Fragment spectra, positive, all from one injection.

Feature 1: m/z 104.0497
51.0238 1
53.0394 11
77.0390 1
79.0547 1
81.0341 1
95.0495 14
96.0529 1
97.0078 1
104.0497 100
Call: Composition C7H6N+; not identified further. Eluted at 416 s. Collision energy 55.

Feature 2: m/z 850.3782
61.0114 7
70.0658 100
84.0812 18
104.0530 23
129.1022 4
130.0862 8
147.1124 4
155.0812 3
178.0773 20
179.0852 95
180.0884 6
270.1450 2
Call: Small ions: 130.0862 C6H12NO2+, 84.0812 C5H10N+. Often a marker: 84.0812 (lysine or pipecolate immonium); isomers are possible. Eluted at 418 s. Collision energy 55.

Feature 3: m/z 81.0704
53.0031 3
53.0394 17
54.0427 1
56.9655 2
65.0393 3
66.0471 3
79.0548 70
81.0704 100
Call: Mass differences fit C2H4 to 53.0394. Small ions: 79.0548 C6H7+. Eluted at 418 s. Collision energy 55.

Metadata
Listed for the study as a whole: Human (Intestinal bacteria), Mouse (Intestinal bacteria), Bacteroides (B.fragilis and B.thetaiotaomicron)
Mass spectrometer: Thermo Q-Exactive HF
Material: microbial cells
Treatment: 13C-labelled inulin tracer
Method: Fmoc-derivatization-LC-HRMS
Time: 24 h
Sample metadata: sample source: mouse feces
Data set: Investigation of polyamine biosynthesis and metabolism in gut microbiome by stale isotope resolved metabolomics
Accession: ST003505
